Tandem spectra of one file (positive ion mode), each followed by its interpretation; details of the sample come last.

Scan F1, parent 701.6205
mz 105.071 intens 3
mz 117.071 intens 3
mz 131.085 intens 3
mz 145.102 intens 1
mz 355.300 intens 9 <C25H39O+>
mz 367.301 intens 4 <C26H39O+>
mz 381.377 intens 2
mz 384.326 intens 51 <C26H42NO+>
mz 401.353 intens 44 <C26H45N2O+>
mz 645.617 intens 2
mz 665.595 intens 100 <C44H77N2O2+ loss of 2 H2O>
mz 666.594 intens 9
mz 683.607 intens 20 <C44H79N2O3+ loss of H2O>
mz 701.618 intens 32 <C44H81N2O4+ (precursor)>
ID: Tentatively CCCCCCC(O)CCCCCCCCCCC(=O)NCc1cccc(CNC(=O)CCCCCCCCCCC(O)CCCCCC)c1 or a related isomer (C44H80N2O4, [M+H]+). Likely class: Fatty Acyls. Confidence 0.55. Eluted at 9.9 min.
Chance of each structure for C44H80N2O4 [M+H]+: CCCCCCC(O)CCCCCCCCCCC(=O)NCc1cccc(CNC(=O)CCCCCCCCCCC(O)CCCCCC)c1: 0.55; CCCCCCC(O)CCCCCCCCCCC(=O)NCc1ccc(CNC(=O)CCCCCCCCCCC(O)CCCCCC)cc1: 0.05; none of these: 0.40

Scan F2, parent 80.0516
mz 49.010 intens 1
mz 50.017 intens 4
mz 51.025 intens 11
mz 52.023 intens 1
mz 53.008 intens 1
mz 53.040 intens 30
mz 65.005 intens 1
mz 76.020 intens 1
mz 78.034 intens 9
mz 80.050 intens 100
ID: Composition C5H6N+; not identified further. Eluted at 10.0 min.

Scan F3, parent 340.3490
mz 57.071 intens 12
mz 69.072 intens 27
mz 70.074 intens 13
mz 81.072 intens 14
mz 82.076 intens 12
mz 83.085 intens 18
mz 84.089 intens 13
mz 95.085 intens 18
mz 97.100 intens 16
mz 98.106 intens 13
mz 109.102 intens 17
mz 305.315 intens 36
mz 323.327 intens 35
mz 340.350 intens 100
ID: Composition C22H44NO+; not identified further. The selected precursor is its M+2 isotope peak. Eluted at 9.8 min.

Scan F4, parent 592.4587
mz 81.071 intens 13 <C6H9+>
mz 83.086 intens 21 <C6H11+>
mz 109.102 intens 9 <C8H13+>
mz 139.147 intens 15 <C10H19+>
mz 255.215 intens 21
mz 277.217 intens 23 <C18H29O2+>
mz 295.224 intens 17
mz 334.236 intens 66 <C20H32NO3+>
mz 336.309 intens 14
mz 395.367 intens 100 <C29H47+>
mz 574.449 intens 56 <C35H60NO5+ loss of H2O>
mz 574.469 intens 29
mz 574.490 intens 9
mz 592.458 intens 88 <C35H62NO6+ (precursor)>
ID: Tentative composition C35H62NO6+. Likely class: Steroids and steroid derivatives. Confidence 0.82. Eluted at 10.1 min.

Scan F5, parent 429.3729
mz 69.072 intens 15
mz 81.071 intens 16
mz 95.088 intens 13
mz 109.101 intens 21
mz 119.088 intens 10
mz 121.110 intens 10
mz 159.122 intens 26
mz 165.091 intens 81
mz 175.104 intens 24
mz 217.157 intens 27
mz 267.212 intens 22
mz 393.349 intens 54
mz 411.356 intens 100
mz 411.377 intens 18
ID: Tentative composition C29H49O2+. Eluted at 10.0 min.

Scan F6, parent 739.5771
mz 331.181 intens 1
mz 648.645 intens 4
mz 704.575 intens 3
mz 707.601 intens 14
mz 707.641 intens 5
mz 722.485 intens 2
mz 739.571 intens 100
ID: Tentative composition C44H80KN2O4+. Another ion of the same compound would help confirm this. Eluted at 10.0 min.

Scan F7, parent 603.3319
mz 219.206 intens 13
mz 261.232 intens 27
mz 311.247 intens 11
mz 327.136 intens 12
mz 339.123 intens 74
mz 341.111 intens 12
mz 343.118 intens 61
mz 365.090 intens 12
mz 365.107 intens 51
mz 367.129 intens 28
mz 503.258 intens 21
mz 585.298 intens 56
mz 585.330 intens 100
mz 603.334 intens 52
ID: Not annotated. Eluted at 9.8 min.

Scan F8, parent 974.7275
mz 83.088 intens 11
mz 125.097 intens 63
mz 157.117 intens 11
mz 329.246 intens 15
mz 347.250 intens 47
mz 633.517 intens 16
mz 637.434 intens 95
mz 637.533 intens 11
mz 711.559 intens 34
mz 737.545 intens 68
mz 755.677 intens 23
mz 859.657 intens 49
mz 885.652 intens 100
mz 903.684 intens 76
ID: Low-mass fragments fit 125.097 C8H13O+. Eluted at 9.8 min.

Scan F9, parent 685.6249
mz 105.070 intens 5 <C8H9+>
mz 131.085 intens 3
mz 355.303 intens 3
mz 367.298 intens 3
mz 384.324 intens 29 <C26H42NO+>
mz 386.342 intens 55 <C26H44NO+>
mz 401.354 intens 24 <C26H45N2O+>
mz 403.360 intens 7
mz 403.376 intens 11
mz 667.546 intens 7
mz 667.610 intens 100 <C44H79N2O2+ loss of H2O>
mz 668.600 intens 3
mz 668.627 intens 5
mz 685.634 intens 9
ID: Likely formula C44H80N2O3 ([M+H]+, ion C44H81N2O3+). Likely class: Fatty Acyls. Confidence 0.87. Eluted at 9.9 min.
Chance of each structure for C44H80N2O3 [M+H]+: CCCCCCCCCCCCCCCCCC(=O)NCc1cccc(CNC(=O)CCCCCCCCCCC(O)CCCCCC)c1: 0.23; CCCCCCCCCCCCCCCCCC(=O)NCc1cccc(CNC(=O)CCCCCCCCCCCCCCCCCO)c1 (in silico): 0.03; none of these: 0.74

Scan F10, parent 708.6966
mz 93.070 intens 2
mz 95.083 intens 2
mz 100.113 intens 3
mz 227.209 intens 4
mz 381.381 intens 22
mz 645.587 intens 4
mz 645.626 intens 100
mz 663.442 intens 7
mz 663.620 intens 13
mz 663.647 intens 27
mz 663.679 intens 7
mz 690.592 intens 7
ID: Ranked ion formulas (unconfirmed): C49H90NO+ (score 0.18, explains 52%). Eluted at 10.1 min.

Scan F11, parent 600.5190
mz 69.071 intens 5 <C5H9+>
mz 71.088 intens 7
mz 81.071 intens 5 <C6H9+>
mz 109.102 intens 7 <C8H13+>
mz 235.208 intens 6 <C16H27O+>
mz 285.239 intens 9
mz 299.259 intens 10 <C18H35O3+>
mz 309.242 intens 33 <C19H33O3+>
mz 313.275 intens 100 <C19H37O3+>
mz 411.364 intens 12
mz 547.475 intens 77 <C35H63O4+ loss of 2 H2O + NH3>
mz 565.465 intens 35
mz 565.517 intens 9
mz 582.531 intens 16
ID: Tentative composition C35H70NO6+. Confidence 0.51. Eluted at 10.1 min.

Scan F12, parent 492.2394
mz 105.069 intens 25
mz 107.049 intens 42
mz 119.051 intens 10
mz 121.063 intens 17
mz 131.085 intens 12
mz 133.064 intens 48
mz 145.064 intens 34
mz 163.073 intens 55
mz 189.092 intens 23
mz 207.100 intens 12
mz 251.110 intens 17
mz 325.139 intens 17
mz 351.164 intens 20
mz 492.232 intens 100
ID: No confident match or formula. Eluted at 9.9 min.

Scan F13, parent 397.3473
mz 71.087 intens 3
mz 81.071 intens 6 <C6H9+>
mz 83.087 intens 3
mz 91.055 intens 3
mz 95.087 intens 8 <C7H11+>
mz 97.102 intens 4 <C7H13+>
mz 109.102 intens 7 <C8H13+>
mz 121.065 intens 100 <C8H9O+>
mz 123.117 intens 4 <C9H15+>
mz 135.081 intens 6 <C9H11O+>
mz 147.081 intens 12 <C10H11O+>
mz 161.097 intens 10 <C11H13O+>
mz 175.111 intens 3
mz 397.346 intens 20 <C28H45O+ (precursor)>
ID: Likely formula C28H44O ([M+H]+, ion C28H45O+). Confidence 0.75. Eluted at 10.2 min.
Chance of each structure for C28H44O [M+H]+: CC(C)C(C)CCC(C)C1CCC2C3CCC4=CC(=O)C=CC4(C)C3CCC12C (in silico): 0.10; CCC(CCC(C)C1CCC2C1CCC1C2CCC2=CC(=O)C=CC21C)C(C)C: 0.06; none of these: 0.84

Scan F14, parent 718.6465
mz 105.070 intens 2
mz 117.071 intens 1
mz 131.087 intens 2
mz 355.301 intens 5 <C25H39O+>
mz 367.304 intens 2
mz 381.381 intens 1
mz 384.327 intens 41 <C26H42NO+>
mz 401.354 intens 35 <C26H45N2O+>
mz 645.631 intens 2
mz 665.596 intens 100 <C44H77N2O2+ loss of 2 H2O + NH3>
mz 666.591 intens 1
mz 683.611 intens 23 <C44H79N2O3+ loss of H2O + NH3>
mz 701.619 intens 48 <C44H81N2O4+ loss of NH3>
mz 702.629 intens 2
ID: Likely formula C44H80N2O4 ([M+NH4]+, ion C44H84N3O4+). Confidence 0.72. Eluted at 9.9 min.
Chance of each structure for C44H80N2O4 [M+NH4]+: CCCCCCC(O)CCCCCCCCCCC(=O)NCc1cccc(CNC(=O)CCCCCCCCCCC(O)CCCCCC)c1: 0.30; CCCCCCC(O)CCCCCCCCCCC(=O)NCc1ccc(CNC(=O)CCCCCCCCCCC(O)CCCCCC)cc1: 0.08; none of these: 0.62

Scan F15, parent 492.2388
mz 105.071 intens 16 <C8H9+>
mz 107.049 intens 35 <C7H7O+>
mz 121.063 intens 11 <C8H9O+>
mz 133.064 intens 42 <C9H9O+>
mz 145.064 intens 27 <C10H9O+>
mz 159.079 intens 13 <C11H11O+>
mz 163.073 intens 52
mz 177.095 intens 10
mz 189.088 intens 24
mz 249.092 intens 10 <C17H13O2+>
mz 251.048 intens 10
mz 307.131 intens 12 <C20H19O3+>
mz 325.144 intens 15 <C20H21O4+>
mz 492.235 intens 100 <C29H34NO6+ (precursor)>
ID: Composition C29H34NO6+; not identified further. Confidence 0.99. Eluted at 9.9 min.

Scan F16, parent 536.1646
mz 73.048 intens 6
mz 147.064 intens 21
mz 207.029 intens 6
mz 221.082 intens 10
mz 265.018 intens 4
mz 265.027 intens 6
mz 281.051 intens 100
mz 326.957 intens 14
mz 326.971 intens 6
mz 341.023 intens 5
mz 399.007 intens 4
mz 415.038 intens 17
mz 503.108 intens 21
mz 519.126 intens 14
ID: Likely siloxane background ion. Confidence 0.95. Eluted at 10.0 min.

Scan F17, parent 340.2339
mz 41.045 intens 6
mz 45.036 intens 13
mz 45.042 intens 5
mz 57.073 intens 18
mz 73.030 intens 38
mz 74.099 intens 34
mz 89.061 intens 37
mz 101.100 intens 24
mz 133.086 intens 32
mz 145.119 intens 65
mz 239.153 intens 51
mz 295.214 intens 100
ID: Losses from the precursor: CH3NO to 295.214. Low-mass fragments fit 89.061 C4H9O2+. Commonly read as 89.061 (polyethylene glycol unit), though other structures fit. Eluted at 10.0 min.

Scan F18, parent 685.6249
mz 105.071 intens 9 <C8H9+>
mz 355.299 intens 9
mz 384.325 intens 28 <C26H42NO+>
mz 386.342 intens 47 <C26H44NO+>
mz 387.355 intens 3
mz 401.347 intens 29
mz 403.366 intens 16 <C26H47N2O+>
mz 431.065 intens 3
mz 650.542 intens 3
mz 667.560 intens 4
mz 667.614 intens 100 <C44H79N2O2+ loss of H2O>
mz 668.622 intens 4
mz 668.633 intens 3
mz 685.628 intens 25 <C44H81N2O3+ (precursor)>
ID: Likely formula C44H80N2O3 ([M+H]+, ion C44H81N2O3+). Likely class: Fatty Acyls. Confidence 0.87. Eluted at 10.0 min.
Chance of each structure for C44H80N2O3 [M+H]+: CCCCCCCCCCCCCCCCCC(=O)NCc1cccc(CNC(=O)CCCCCCCCCCC(O)CCCCCC)c1: 0.23; CCCCCCCCCCCCCCCCCC(=O)NCc1cccc(CNC(=O)CCCCCCCCCCCCCCCCCO)c1 (in silico): 0.03; none of these: 0.74

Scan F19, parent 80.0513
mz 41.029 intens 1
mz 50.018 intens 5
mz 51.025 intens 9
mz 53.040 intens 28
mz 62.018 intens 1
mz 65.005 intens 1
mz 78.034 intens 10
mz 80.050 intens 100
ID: Losses from the precursor: HCN to 53.040. Low-mass fragments fit 78.034 C5H4N+, 53.040 C4H5+. Eluted at 9.9 min.

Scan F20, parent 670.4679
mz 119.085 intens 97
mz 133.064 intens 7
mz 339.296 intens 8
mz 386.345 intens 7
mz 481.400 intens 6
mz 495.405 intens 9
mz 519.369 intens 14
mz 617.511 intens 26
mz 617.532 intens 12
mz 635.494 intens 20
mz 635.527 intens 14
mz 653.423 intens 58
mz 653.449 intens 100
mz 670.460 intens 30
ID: Tentative composition C40H64NO7+. A better scan would help confirm this. Eluted at 9.9 min.

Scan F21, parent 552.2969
mz 105.069 intens 16 <C8H9+>
mz 107.050 intens 46 <C7H7O+>
mz 121.066 intens 16 <C8H9O+>
mz 133.064 intens 60 <C9H9O+>
mz 145.066 intens 34 <C10H9O+>
mz 147.083 intens 20
mz 149.024 intens 16 <C8H5O3+>
mz 159.084 intens 24
mz 163.076 intens 100 <C10H11O2+>
mz 171.082 intens 16 <C12H11O+>
mz 177.092 intens 16 <C11H13O2+>
mz 189.093 intens 16
mz 325.141 intens 18 <C20H21O4+>
mz 552.296 intens 56 <C32H42NO7+ (precursor)>
ID: Tentative composition C32H42NO7+. Confidence 0.80. Eluted at 9.9 min.

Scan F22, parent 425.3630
mz 57.073 intens 33
mz 69.072 intens 20
mz 71.087 intens 82
mz 79.057 intens 17
mz 81.073 intens 24
mz 85.103 intens 58 <C6H13+>
mz 95.083 intens 14
mz 109.065 intens 88 <C7H9O+>
mz 113.002 intens 16
mz 121.105 intens 21
mz 127.077 intens 49
mz 127.147 intens 60 <C9H19+>
mz 155.071 intens 100 <C8H11O3+>
mz 407.346 intens 30
ID: Likely formula C26H48O4 ([M+H]+, ion C26H49O4+). A better scan would help confirm this. Confidence 0.89. Eluted at 10.0 min.
Chance of each structure for C26H48O4 [M+H]+: DINCH, CC(C)CCCCCCOC(=O)C1CCCCC1C(=O)OCCCCCCC(C)C: 0.36; CC(C)CCCCCCCCCCCCCCCOC(=O)C1CCCCC1C(=O)O: 0.09; none of these: 0.55

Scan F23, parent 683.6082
mz 105.069 intens 3
mz 355.302 intens 6 <C25H39O+>
mz 365.362 intens 4
mz 381.384 intens 4 <C24H49N2O+>
mz 382.391 intens 7
mz 383.387 intens 8 <C25H51O2+>
mz 384.328 intens 51 <C26H42NO+>
mz 401.352 intens 31 <C26H45N2O+>
mz 620.620 intens 10
mz 638.639 intens 6
mz 647.635 intens 43
mz 647.677 intens 3
mz 665.598 intens 100 <C44H77N2O2+ loss of H2O>
mz 683.606 intens 21 <C44H79N2O3+ (precursor)>
ID: Tentative composition C44H79N2O3+. Another ion of the same compound would help confirm this. Confidence 0.56. Eluted at 10.1 min.

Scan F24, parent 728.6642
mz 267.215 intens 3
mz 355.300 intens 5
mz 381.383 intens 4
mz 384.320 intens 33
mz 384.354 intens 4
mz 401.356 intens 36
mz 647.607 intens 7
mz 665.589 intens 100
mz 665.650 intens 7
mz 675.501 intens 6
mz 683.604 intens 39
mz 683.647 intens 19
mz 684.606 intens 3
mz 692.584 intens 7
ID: Losses from the precursor: CH3NO to 683.647, C2H7N to 683.604. Eluted at 10.1 min.

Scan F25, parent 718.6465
mz 105.071 intens 2
mz 117.071 intens 1
mz 131.086 intens 2
mz 355.299 intens 6
mz 367.301 intens 3
mz 384.326 intens 50 <C26H42NO+>
mz 401.353 intens 36 <C26H45N2O+>
mz 664.580 intens 1
mz 665.595 intens 100 <C44H77N2O2+ loss of 2 H2O + NH3>
mz 666.605 intens 2
mz 682.591 intens 2
mz 683.609 intens 22 <C44H79N2O3+ loss of H2O + NH3>
mz 701.618 intens 38 <C44H81N2O4+ loss of NH3>
ID: Likely formula C44H80N2O4 ([M+NH4]+, ion C44H84N3O4+). Confidence 0.72. Eluted at 9.9 min.
Chance of each structure for C44H80N2O4 [M+NH4]+: CCCCCCC(O)CCCCCCCCCCC(=O)NCc1cccc(CNC(=O)CCCCCCCCCCC(O)CCCCCC)c1: 0.30; CCCCCCC(O)CCCCCCCCCCC(=O)NCc1ccc(CNC(=O)CCCCCCCCCCC(O)CCCCCC)cc1: 0.08; none of these: 0.62

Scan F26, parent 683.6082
mz 105.071 intens 2
mz 117.072 intens 2
mz 131.087 intens 2
mz 355.304 intens 5
mz 381.383 intens 2
mz 382.389 intens 4
mz 384.328 intens 41 <C26H42NO+>
mz 401.352 intens 33 <C26H45N2O+>
mz 620.602 intens 3
mz 620.622 intens 6
mz 638.628 intens 3
mz 647.630 intens 14
mz 665.598 intens 100 <C44H77N2O2+ loss of H2O>
mz 683.612 intens 32 <C44H79N2O3+ (precursor)>
ID: Tentative composition C44H79N2O3+. Another ion of the same compound would help confirm this. Confidence 0.53. Eluted at 10.1 min.

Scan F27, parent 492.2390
mz 105.071 intens 13 <C8H9+>
mz 107.049 intens 19 <C7H7O+>
mz 121.065 intens 9 <C8H9O+>
mz 133.064 intens 32 <C9H9O+>
mz 145.065 intens 24 <C10H9O+>
mz 147.078 intens 10
mz 163.076 intens 46 <C10H11O2+>
mz 171.080 intens 9 <C12H11O+>
mz 189.089 intens 18
mz 267.103 intens 11 <C17H15O3+>
mz 307.129 intens 8
mz 325.135 intens 11
mz 393.393 intens 12
mz 492.239 intens 100 <C29H34NO6+ (precursor)>
ID: Likely formula C29H30O6 ([M+NH4]+, ion C29H34NO6+). Confidence 0.92. Eluted at 10.0 min.
Chance of each structure for C29H30O6 [M+NH4]+: c1ccc(OCC2CO2)c(Cc2cccc(Cc3ccccc3OCC3CO3)c2OCC2CO2)c1: 0.09; CC(c1ccc(OCC2CO2)cc1)(c1ccc(OCC2CO2)cc1)c1ccc(OCC2CO2)cc1: 0.06; c1cc(OCC2CO2)ccc1Cc1ccc(Cc2ccc(OCC3CO3)cc2)c(OCC2CO2)c1: 0.04; none of these: 0.81

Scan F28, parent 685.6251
mz 105.070 intens 4 <C8H9+>
mz 117.069 intens 2
mz 122.097 intens 2
mz 145.099 intens 2
mz 355.302 intens 2
mz 367.304 intens 2
mz 384.327 intens 25 <C26H42NO+>
mz 386.343 intens 39 <C26H44NO+>
mz 387.349 intens 1
mz 401.353 intens 15 <C26H45N2O+>
mz 403.366 intens 22 <C26H47N2O+>
mz 667.610 intens 100 <C44H79N2O2+ loss of H2O>
mz 668.606 intens 6
mz 685.618 intens 33 <C44H81N2O3+ (precursor)>
ID: Likely formula C44H80N2O3 ([M+H]+, ion C44H81N2O3+). Likely class: Fatty Acyls. Confidence 0.88. Eluted at 10.0 min.
Chance of each structure for C44H80N2O3 [M+H]+: CCCCCCCCCCCCCCCCCC(=O)NCc1cccc(CNC(=O)CCCCCCCCCCC(O)CCCCCC)c1: 0.23; CCCCCCCCCCCCCCCCCC(=O)NCc1cccc(CNC(=O)CCCCCCCCCCCCCCCCCO)c1 (in silico): 0.03; none of these: 0.74

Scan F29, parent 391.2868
mz 105.071 intens 9 <C8H9+>
mz 106.074 intens 7
mz 107.051 intens 6 <C7H7O+>
mz 121.030 intens 6 <C7H5O2+>
mz 133.065 intens 22 <C9H9O+>
mz 134.068 intens 10
mz 147.082 intens 10 <C10H11O+>
mz 148.086 intens 7
mz 149.023 intens 100 <C8H5O3+>
mz 163.076 intens 5 <C10H11O2+>
mz 167.034 intens 6 <C8H7O4+>
mz 181.085 intens 8 <C10H13O3+>
mz 182.091 intens 5
mz 374.185 intens 8
ID: Likely formula C24H38O4 ([M+H]+, ion C24H39O4+). Likely class: Benzene and substituted derivatives. Confidence 0.87. Eluted at 9.9 min.

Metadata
Source given for the study: unidentified soil organisms
Instrument: TripleTOF 5600
Study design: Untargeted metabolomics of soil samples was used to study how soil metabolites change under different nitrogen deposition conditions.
Method: positive mode, TripleTOF 5600
Material: soil
Study: Nitrogen deposition soil samples
Tags: untargeted soil metabolomics
Repository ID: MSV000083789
